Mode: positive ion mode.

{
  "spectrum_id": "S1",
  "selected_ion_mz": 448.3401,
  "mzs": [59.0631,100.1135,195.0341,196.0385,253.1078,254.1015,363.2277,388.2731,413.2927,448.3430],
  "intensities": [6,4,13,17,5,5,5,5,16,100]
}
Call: Best ion formula, uncertain: C27H46NO4+. A better scan would help confirm this. Retention time: 2.2 min.

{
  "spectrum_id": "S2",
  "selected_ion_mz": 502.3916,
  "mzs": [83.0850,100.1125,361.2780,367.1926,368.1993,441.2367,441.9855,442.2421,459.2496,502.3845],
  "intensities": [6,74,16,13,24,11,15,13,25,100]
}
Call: By mass alone: 100.1125 C6H14N+, 83.0850 C6H11+. Formula: undetermined. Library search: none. Retention time: 2.2 min.

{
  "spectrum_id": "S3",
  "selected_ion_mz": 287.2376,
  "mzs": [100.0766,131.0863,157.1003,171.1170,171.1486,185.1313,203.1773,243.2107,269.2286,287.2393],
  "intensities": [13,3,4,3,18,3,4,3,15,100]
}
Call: Ion formula C20H31O+; adduct and structure open. Retention time: 2.2 min.

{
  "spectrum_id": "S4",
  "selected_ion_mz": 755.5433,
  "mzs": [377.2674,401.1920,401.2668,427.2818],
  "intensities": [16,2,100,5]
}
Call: Ranked ion formulas (unconfirmed): C39H80O11P+ (100% of fragment height). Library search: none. Retention time: 2.4 min.

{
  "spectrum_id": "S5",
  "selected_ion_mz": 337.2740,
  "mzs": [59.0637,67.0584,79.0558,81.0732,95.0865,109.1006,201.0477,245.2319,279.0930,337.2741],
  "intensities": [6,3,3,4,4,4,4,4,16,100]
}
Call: Ion formula C21H37O3+; adduct and structure open. Retention time: 2.4 min.

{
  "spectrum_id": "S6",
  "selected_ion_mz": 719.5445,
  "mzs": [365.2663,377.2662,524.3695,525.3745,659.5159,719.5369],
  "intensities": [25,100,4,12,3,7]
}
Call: Ranked ion formulas (unconfirmed): C41H76NaO8+ (88% of fragment height). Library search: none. Retention time: 2.5 min.

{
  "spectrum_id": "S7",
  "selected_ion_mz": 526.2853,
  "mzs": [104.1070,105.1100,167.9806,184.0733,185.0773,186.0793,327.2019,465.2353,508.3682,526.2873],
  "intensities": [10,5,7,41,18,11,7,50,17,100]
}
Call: By mass alone: 104.1070 C5H14NO+. Formula: undetermined. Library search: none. Retention time: 2.6 min.

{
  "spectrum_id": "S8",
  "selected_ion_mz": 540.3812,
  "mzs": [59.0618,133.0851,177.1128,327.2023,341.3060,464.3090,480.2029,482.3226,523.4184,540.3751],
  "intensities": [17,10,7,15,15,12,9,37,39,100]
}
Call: Formula: undetermined. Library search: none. Retention time: 2.6 min.

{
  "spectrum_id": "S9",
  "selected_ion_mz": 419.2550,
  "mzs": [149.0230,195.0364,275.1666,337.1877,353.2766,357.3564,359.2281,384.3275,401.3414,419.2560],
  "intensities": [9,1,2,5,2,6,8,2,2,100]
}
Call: Best ion formula, uncertain: C23H40KO4+. Another ion of the same compound would help confirm this. Retention time: 2.6 min.

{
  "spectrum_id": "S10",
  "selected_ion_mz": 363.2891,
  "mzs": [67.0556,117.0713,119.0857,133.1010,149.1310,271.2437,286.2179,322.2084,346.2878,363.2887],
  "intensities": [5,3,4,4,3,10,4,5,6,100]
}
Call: Best ion formula, uncertain: C23H39O3+. Retention time: 2.6 min.

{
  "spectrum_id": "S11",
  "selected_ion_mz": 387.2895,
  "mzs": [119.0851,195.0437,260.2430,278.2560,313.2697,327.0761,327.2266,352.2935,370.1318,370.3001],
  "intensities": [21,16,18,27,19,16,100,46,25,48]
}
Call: Best ion formula, uncertain: C25H39O3+. Retention time: 2.7 min.

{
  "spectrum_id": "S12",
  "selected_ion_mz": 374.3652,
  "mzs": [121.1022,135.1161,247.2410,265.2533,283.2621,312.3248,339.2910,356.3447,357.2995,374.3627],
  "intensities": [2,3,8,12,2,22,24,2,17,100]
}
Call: Best ion formula, uncertain: C22H48NO3+. A better scan would help confirm this. Retention time: 2.7 min.

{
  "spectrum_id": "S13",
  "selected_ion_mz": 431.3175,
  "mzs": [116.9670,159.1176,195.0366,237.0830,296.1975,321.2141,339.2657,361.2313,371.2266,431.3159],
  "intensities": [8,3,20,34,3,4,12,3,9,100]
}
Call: By mass alone: 159.1176 C12H15+. Formula: undetermined. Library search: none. Retention time: 2.8 min.

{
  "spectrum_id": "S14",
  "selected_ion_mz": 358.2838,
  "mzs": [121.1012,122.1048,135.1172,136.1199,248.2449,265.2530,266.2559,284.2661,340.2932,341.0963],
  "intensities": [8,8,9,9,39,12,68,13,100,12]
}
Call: By mass alone: 135.1172 C10H15+, 121.1012 C9H13+. Formula: undetermined. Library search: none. Retention time: 2.9 min.

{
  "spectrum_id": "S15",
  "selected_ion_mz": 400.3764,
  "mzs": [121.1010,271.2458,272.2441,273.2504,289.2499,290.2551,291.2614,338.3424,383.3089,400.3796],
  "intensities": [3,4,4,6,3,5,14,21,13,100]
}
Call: By mass alone: 121.1010 C9H13+. Formula: undetermined. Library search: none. Retention time: 2.9 min.

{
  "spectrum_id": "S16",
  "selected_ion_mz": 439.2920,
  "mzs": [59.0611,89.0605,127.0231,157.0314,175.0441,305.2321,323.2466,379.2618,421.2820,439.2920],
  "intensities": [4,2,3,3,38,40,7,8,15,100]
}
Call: Precursor loses H2O to 421.2820. By mass alone: 89.0605 C4H9O2+, 59.0611 C2H7N2+. Formula: undetermined. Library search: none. Retention time: 2.9 min.

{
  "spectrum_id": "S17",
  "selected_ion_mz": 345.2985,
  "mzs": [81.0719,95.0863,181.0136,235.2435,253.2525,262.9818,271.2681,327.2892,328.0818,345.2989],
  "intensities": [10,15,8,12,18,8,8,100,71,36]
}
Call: Tentatively the lipid MG 17:0 (C20H40O4, [M+H]+). A better scan would help confirm this. Retention time: 3.0 min.
Peak assignments: 95.0863 = C7H11+; 235.2435 = C17H31+; 253.2525 = C17H33O+ loss of C3H8O3; 327.2892 = C20H39O3+ loss of H2O; 345.2989 = precursor

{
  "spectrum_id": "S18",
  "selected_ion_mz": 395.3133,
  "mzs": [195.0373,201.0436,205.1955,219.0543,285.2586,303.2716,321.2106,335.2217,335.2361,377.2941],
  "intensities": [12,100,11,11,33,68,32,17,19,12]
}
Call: Formula: undetermined. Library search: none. Retention time: 3.1 min.

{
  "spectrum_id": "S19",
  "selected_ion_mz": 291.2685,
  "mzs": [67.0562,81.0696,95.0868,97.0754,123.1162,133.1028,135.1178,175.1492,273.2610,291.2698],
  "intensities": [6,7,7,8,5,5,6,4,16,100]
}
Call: Ion formula C20H35O+; adduct and structure open. Retention time: 3.2 min.

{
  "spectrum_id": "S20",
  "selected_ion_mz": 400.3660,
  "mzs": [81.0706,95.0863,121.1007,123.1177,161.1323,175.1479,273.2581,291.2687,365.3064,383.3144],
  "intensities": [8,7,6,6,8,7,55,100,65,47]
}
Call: By mass alone: 161.1323 C12H17+, 123.1177 C9H15+, 121.1007 C9H13+, 95.0863 C7H11+, 81.0706 C6H9+. Formula: undetermined. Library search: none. Retention time: 3.3 min.

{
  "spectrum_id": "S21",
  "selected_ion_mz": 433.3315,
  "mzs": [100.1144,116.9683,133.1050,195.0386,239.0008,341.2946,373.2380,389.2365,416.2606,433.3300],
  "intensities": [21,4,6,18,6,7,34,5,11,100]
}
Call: Best ion formula, uncertain: C27H45O4+. This spectrum alone may not be enough to confirm it. Retention time: 3.4 min.

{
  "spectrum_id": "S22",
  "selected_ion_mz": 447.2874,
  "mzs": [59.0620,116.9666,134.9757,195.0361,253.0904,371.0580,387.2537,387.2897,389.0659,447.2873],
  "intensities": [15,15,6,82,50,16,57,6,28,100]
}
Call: Ion formula C25H44KO4+; adduct and structure open. Another ion of the same compound would help confirm this. Some main peaks are unassigned, so the spectrum may be mixed. Retention time: 3.5 min.

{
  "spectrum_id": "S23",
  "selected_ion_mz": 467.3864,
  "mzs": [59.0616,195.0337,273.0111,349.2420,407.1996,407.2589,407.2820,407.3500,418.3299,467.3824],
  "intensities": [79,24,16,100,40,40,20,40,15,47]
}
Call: Best ion formula, uncertain: C27H51N2O4+. Another ion of the same compound would help confirm this. Retention time: 3.5 min.

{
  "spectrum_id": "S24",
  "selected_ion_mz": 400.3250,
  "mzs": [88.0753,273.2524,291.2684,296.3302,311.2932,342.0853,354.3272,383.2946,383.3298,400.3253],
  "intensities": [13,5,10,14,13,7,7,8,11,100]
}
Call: Ranked ion formulas (unconfirmed): C23H46NO2S+ (40% of fragment height). The first would be C23H45NO2S as [M+H]+. If C23H46NO2S+: fragments: 311.2932 C20H39O2+, 296.3302 C20H42N+, 291.2684 C20H35O+, 88.0753 C4H10NO+. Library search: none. Retention time: 3.6 min.

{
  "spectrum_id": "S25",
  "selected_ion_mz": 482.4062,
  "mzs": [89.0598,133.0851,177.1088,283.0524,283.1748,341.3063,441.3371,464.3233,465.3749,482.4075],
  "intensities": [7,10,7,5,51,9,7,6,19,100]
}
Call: By mass alone: 89.0598 C4H9O2+. Formula: undetermined. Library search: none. Retention time: 3.8 min.

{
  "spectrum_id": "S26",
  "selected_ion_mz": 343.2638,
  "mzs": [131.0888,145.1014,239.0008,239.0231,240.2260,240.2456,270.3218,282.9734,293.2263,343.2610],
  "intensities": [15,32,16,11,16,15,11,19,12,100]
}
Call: By mass alone: 145.1014 C11H13+. Formula: undetermined. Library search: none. Retention time: 3.9 min.

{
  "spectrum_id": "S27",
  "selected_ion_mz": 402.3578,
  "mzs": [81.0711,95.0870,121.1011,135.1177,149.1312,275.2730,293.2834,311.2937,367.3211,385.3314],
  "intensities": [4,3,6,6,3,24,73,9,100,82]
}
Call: Ion C23H48NO4+, likely [M+NH4]+ of C23H44O4; structure open. Class: Glycerolipids. Retention time: 3.9 min.
Peak assignments: 121.1011 = C9H13+; 135.1177 = C10H15+; 275.2730 = C20H35+; 293.2834 = C20H37O+; 311.2937 = C20H39O2+ loss of C3H9NO2; 367.3211 = C23H43O3+ loss of H2O + NH3; 385.3314 = C23H45O4+ loss of NH3

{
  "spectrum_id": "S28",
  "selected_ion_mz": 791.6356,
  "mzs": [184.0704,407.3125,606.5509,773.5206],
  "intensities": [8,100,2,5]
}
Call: Tentatively the lipid MG 20:1 (C23H44O4, [2M+Na]+). Another ion of the same compound would help confirm this. Retention time: 3.9 min.
Peak assignments: 407.3125 = C23H44NaO4+

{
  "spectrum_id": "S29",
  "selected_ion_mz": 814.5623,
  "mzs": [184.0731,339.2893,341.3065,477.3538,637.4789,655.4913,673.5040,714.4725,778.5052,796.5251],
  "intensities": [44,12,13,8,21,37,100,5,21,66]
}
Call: Tentatively the lipid PC 36:4;O2 (C44H80NO10P, [M+H]+). Retention time: 4.0 min.
Peak assignments: 184.0731 = C5H15NO4P+; 339.2893 = C21H39O3+; 341.3065 = C21H41O3+; 714.4725 = C38H69NO9P+; 796.5251 = C44H77O10P+•

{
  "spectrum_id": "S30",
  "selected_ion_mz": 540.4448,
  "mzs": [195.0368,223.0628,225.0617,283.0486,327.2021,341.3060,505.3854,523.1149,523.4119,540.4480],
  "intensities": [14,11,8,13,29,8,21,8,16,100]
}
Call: Formula: undetermined. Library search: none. Retention time: 4.4 min.

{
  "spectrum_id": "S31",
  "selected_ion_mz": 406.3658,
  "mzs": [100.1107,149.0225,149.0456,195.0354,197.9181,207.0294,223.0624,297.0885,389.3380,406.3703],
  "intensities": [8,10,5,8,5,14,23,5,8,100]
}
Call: Formula: undetermined. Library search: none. Retention time: 4.4 min.

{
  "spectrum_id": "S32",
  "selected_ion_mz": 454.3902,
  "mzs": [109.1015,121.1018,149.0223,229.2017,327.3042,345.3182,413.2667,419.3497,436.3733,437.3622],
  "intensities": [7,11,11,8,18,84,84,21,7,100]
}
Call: By mass alone: 121.1018 C9H13+, 109.1015 C8H13+. Formula: undetermined. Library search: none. Retention time: 4.4 min.

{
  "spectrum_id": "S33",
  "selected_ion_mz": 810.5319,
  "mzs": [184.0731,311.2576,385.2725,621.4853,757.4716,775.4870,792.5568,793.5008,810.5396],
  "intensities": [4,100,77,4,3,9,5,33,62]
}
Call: Formula: undetermined. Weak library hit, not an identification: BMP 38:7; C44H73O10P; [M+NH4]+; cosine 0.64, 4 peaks. Retention time: 4.5 min.

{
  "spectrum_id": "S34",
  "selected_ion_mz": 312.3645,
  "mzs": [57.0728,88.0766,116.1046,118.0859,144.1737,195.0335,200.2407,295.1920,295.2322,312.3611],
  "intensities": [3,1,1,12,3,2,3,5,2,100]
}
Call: By mass alone: 88.0766 C4H10NO+. Formula: undetermined. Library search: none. Retention time: 4.5 min.

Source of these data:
Sample origin: Homo sapiens
Method: positive mode QTOF
Strain: Huh-7
Material: cultured liver cells
Project: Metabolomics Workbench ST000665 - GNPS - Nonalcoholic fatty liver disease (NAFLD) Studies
